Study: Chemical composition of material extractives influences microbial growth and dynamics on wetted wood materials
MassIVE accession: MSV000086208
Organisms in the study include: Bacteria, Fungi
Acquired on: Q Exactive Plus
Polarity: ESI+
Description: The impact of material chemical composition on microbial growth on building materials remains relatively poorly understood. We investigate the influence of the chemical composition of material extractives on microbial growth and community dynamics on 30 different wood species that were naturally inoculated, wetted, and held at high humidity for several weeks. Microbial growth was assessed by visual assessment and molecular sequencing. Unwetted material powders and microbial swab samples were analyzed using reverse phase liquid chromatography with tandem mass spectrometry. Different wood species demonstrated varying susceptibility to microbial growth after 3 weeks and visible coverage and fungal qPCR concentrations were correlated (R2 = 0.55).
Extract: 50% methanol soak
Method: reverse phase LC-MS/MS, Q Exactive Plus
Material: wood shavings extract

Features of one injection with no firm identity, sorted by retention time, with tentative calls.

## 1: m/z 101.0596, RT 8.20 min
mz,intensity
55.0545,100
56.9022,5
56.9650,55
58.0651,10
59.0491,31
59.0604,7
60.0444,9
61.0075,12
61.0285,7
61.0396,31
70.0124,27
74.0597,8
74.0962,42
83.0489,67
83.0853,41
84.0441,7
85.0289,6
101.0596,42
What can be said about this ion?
Ion C5H9O2+, likely [M+H]+ of C5H8O2; structure open.

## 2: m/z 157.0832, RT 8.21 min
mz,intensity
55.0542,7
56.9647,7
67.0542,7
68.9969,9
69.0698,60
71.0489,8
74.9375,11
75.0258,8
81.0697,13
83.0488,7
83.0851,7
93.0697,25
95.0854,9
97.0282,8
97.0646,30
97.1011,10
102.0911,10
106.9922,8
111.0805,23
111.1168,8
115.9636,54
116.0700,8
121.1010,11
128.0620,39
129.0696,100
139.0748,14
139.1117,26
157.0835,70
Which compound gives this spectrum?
Tentative composition C6H14NaO3+. The call may need more than this one scan.

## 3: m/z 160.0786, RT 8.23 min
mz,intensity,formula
74.0420,13,
75.0260,68,C3H7S+ (C4H7NO lost)
75.1103,1,
76.0253,2,
89.0416,2,
92.0525,55,C3H10NS+ (C4H4O lost)
93.0365,3,
93.0519,3,
95.0856,5,C7H11+ (H3NOS lost)
97.9686,2,
101.0594,2,
105.0699,3,
112.9585,2,
113.9636,17,
114.0913,3,
117.0721,3,
118.0317,100,C4H8NOS+ (C3H6 lost)
119.0305,2,
131.0489,3,
132.0570,2,
133.0647,21,
136.0422,22,
160.0782,3,precursor
Which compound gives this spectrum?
Tentative composition C7H14NOS+. Confidence 0.57.

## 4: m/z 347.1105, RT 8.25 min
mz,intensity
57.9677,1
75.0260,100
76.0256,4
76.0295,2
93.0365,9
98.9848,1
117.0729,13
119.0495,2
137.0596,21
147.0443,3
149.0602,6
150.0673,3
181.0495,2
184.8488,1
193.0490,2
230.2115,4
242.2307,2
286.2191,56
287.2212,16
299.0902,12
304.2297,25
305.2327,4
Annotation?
The ion is C18H19O7+. This scan alone may not settle the call. Some main peaks are unassigned, so the spectrum may be mixed.

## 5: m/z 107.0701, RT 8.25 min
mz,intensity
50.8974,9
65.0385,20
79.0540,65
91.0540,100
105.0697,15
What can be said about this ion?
The ion is C4H11O3+. This scan alone may not settle the call. Some main peaks are unassigned, so the spectrum may be mixed.

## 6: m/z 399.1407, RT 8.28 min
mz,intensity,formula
76.0974,3,
111.0800,6,C7H11O+
112.1452,3,
137.0597,54,C8H9O2+
139.0751,3,C8H11O2+
187.0747,4,C12H11O2+
215.0282,3,
239.0695,25,
239.8380,3,
249.0900,6,
263.1067,7,C18H15O2+
265.0855,8,
269.0833,5,
270.0890,6,
291.1003,39,
293.0815,14,C18H13O4+
311.0897,13,
311.1253,4,
323.1275,24,
341.1379,4,
349.7640,3,
353.7811,4,
399.1405,100,precursor
What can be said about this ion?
Tentative composition C20H24NaO7+. This ion alone may not settle the call. Confidence 0.72.

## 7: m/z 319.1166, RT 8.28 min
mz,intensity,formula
82.9406,2,
157.0499,3,
161.0596,17,C10H9O2+
167.0704,4,
169.1010,2,
189.0544,50,C11H9O3+
197.0956,3,
203.0333,3,
213.0913,16,C14H13O2+
215.1068,2,
217.0491,100,C12H9O4+
218.0528,9,
223.0761,3,
224.0837,3,
225.0908,14,C15H13O2+ (C2H6O4 lost)
231.0651,14,C13H11O4+ (C4H8O2 lost)
241.0861,18,C15H13O3+ (C2H6O3 lost)
242.0909,4,
243.1014,21,C15H15O3+ (C2H4O3 lost)
245.0446,11,C13H9O5+ (C4H10O lost)
249.0747,20,C13H13O5+ (C4H6O lost)
251.0707,5,C16H11O3+ (CH8O3 lost)
267.3346,2,
269.0803,5,C16H13O4+ (CH6O2 lost)
273.1139,2,
Annotation?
Ion C17H19O6+, likely [M+H]+ of C17H18O6; structure open. Confidence 0.87.

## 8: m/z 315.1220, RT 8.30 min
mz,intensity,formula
82.0976,3,
91.0541,40,C7H7+
92.0575,17,
123.0439,12,C7H7O2+
131.0484,3,
137.0596,100,C8H9O2+
138.0629,5,
149.0229,16,C8H5O3+
149.0595,40,C9H9O2+
150.0268,7,
151.0755,4,
165.0541,5,C9H9O3+
255.1034,5,C16H15O3+ (C2H4O2 lost)
265.0868,7,C17H13O3+ (CH6O2 lost)
297.1127,6,C18H17O4+ (H2O lost)
311.1731,3,
What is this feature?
Ion C18H19O5+, likely [M+H]+ of C18H18O5; structure open. Confidence 0.85.

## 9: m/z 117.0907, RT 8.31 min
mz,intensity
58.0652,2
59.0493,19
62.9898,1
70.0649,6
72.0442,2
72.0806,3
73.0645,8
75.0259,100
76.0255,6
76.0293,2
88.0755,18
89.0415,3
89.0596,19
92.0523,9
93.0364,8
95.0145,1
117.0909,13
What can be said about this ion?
The ion is C6H13O2+. This scan alone may not settle the call. Some main peaks are unassigned, so the spectrum may be mixed.

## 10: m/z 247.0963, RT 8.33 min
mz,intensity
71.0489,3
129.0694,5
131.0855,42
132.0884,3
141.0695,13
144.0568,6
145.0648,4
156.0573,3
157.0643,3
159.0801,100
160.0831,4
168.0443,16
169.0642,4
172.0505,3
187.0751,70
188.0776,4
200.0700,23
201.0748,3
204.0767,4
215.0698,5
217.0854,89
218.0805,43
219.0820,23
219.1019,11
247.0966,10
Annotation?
Precursor loses CO to 219.1019, CH2O to 217.0854, C2H4O2 to 187.0751. Ranked ion formulas (unconfirmed): C14H15O4+ (66% of fragment height). If right, neutral C14H14O4, [M+H]+. If C14H15O4+: assigned ions: 219.1019 C13H15O3+, 217.0854 C13H13O3+, 215.0698 C13H11O3+, 187.0751 C12H11O2+, 159.0801 C11H11O+, 141.0695 C11H9+, 131.0855 C10H11+, 129.0694 C10H9+. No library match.

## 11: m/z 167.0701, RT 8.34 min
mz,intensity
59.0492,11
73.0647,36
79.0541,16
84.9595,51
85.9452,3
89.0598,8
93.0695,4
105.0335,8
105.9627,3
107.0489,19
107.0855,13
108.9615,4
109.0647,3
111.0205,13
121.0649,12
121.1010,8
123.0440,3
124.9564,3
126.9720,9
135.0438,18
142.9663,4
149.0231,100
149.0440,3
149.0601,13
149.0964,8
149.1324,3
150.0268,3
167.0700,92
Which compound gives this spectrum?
Ion C9H11O3+, likely [M+H]+ of C9H10O3; structure open.

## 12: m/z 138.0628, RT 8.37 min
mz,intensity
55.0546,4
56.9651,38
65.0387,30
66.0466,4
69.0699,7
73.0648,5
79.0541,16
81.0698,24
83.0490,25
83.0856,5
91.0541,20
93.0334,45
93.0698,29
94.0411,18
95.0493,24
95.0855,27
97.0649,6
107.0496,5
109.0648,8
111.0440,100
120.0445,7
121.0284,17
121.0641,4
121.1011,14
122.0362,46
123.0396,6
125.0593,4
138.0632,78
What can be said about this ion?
Formula: undetermined. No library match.

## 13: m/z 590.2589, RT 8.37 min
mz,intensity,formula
137.0596,100,C8H9O2+
138.0627,4,
147.0440,4,C9H7O2+
151.0753,8,C9H11O2+
161.0596,8,C10H9O2+
175.0753,6,C11H11O2+
187.0752,11,C12H11O2+
189.0915,4,
199.0751,9,C13H11O2+
211.0753,8,C14H11O2+
213.0907,8,C14H13O2+
215.0702,7,C13H11O3+
217.0857,4,C13H13O3+
229.0854,7,C14H13O3+
241.0858,7,C15H13O3+
271.0974,4,C16H15O4+
291.1017,5,C19H15O3+
297.1114,5,C18H17O4+
309.1119,6,C19H17O4+
315.0976,5,
320.1039,4,
321.1109,11,C20H17O4+
323.1269,8,C20H19O4+
333.1096,4,
335.1269,22,C21H19O4+
347.1268,25,
365.1375,16,C22H21O5+
377.1378,4,
Annotation?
Tentatively COc1cc(C(O)C(CO)Oc2ccc(CC3(O)COC(c4ccc(O)c(OC)c4)C3CO)cc2OC)ccc1O or a related isomer (C30H36O11, [M+NH4]+). Confidence 0.50.

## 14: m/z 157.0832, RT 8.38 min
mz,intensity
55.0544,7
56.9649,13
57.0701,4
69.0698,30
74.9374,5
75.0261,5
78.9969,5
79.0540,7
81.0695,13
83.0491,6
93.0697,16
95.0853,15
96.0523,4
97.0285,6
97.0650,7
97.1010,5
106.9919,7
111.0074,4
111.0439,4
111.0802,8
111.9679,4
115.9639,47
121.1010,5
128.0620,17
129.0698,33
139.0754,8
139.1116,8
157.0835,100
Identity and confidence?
Tentative composition C6H14NaO3+. The call may need more than this one scan.

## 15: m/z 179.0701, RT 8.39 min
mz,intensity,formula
56.9650,19,
59.0492,10,C3H7O+
73.0283,20,C3H5O2+
75.0259,46,
89.0595,19,
91.0540,17,C7H7+ (C3H4O3 lost)
92.0523,5,
105.0334,23,C7H5O+ (C3H6O2 lost)
105.0694,9,C8H9+ (C2H2O3 lost)
107.0701,5,
118.0316,63,
119.0488,45,C8H7O+ (C2H4O2 lost)
119.0853,8,
123.0439,6,C7H7O2+ (C3H4O lost)
133.0283,18,C8H5O2+ (C2H6O lost)
133.0645,7,C9H9O+ (CH2O2 lost)
136.0428,6,
137.0470,5,
137.0597,21,C8H9O2+ (C2H2O lost)
137.9641,16,
139.0392,5,C7H7O3+ (C3H4 lost)
147.0438,96,C9H7O2+ (CH4O lost)
148.0473,9,
149.0594,5,C9H9O2+ (CH2O lost)
150.0264,25,
161.0595,24,C10H9O2+ (H2O lost)
161.0963,20,
179.0703,100,precursor
Which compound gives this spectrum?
Ion C10H11O3+, likely [M+H]+ of C10H10O3; structure open. Confidence 0.83.

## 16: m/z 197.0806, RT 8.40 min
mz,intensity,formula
67.0542,4,
73.0283,21,C3H5O2+
81.0698,10,C6H9+
85.9454,3,
91.0545,2,
93.0334,4,C6H5O+
95.0492,2,
95.0855,17,C7H11+
107.0855,3,
109.0651,3,
110.0362,4,
111.0442,4,
113.9637,10,
115.9646,3,
119.0489,3,
121.1010,4,
125.0597,51,C7H9O2+ (C3H4O2 lost)
126.9556,3,
133.0289,2,
133.1010,3,
137.0600,15,C8H9O2+ (C2H4O2 lost)
147.0442,8,C9H7O2+ (CH6O2 lost)
151.0390,100,C8H7O3+ (C2H6O lost)
152.0426,5,
153.0547,14,C8H9O3+ (C2H4O lost)
161.1324,3,
179.0706,36,C10H11O3+ (H2O lost)
197.0808,10,precursor
Which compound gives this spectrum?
Tentatively beta-Hydroxypropiovanillone, COc1cc(C(=O)CCO)ccc1O (C10H12O4, [M+H]+). Confidence 0.64.
Possible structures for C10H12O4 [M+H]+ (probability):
  beta-Hydroxypropiovanillone, COc1cc(C(=O)CCO)ccc1O, p=0.64
  2,4'-dihydroxy-3'-methoxypropiophenone, COc1cc(C(=O)C(C)O)ccc1O, p=0.03
  none of these, p=0.33

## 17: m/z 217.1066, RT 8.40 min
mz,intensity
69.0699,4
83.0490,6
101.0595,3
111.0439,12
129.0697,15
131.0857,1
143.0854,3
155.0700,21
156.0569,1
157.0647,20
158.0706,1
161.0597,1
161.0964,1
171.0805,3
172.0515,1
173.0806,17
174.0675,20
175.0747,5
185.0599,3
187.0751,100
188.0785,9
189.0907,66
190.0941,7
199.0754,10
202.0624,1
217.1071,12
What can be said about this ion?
The ion is C10H17O5+. This scan alone may not settle the call. Some main peaks are unassigned, so the spectrum may be mixed.

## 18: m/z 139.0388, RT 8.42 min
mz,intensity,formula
56.9650,33,
58.0654,2,
65.0386,30,C5H5+ (C2H2O3 lost)
67.9595,2,
69.0697,9,
79.0541,5,
81.0696,4,
83.0491,22,C5H7O+ (C2O2 lost)
83.0853,3,
91.0541,2,
93.0335,38,C6H5O+ (CH2O2 lost)
93.0696,17,
95.0489,13,C6H7O+ (CO2 lost)
95.0854,12,
97.0648,10,
98.9612,15,
111.0439,100,C6H7O2+ (CO lost)
111.0794,2,
112.0392,15,
112.0465,4,
116.9718,3,
121.0285,11,C7H5O2+ (H2O lost)
121.1011,16,
122.0234,5,
125.0233,15,C6H5O3+ (CH2 lost)
125.0596,3,
139.0388,34,precursor
What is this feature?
Tentatively 3,4-Dihydroxybenzaldehyde, O=Cc1ccc(O)c(O)c1 (C7H6O3, [M+H]+). Confidence 0.59.
Possible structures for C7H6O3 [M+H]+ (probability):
  3,4-Dihydroxybenzaldehyde, O=Cc1ccc(O)c(O)c1, p=0.59
  2,3-Dihydroxybenzaldehyde, O=Cc1cccc(O)c1O, p=0.06
  2,5-Dihydroxybenzaldehyde, O=Cc1cc(O)ccc1O, p=0.04
  none of these, p=0.31

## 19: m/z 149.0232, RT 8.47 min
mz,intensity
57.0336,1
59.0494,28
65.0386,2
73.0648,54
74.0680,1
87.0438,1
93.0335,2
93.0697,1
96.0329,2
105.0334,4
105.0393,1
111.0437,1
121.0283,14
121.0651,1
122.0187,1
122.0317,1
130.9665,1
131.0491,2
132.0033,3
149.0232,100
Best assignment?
Tentative composition C8H5O3+. This scan alone may not settle the call.
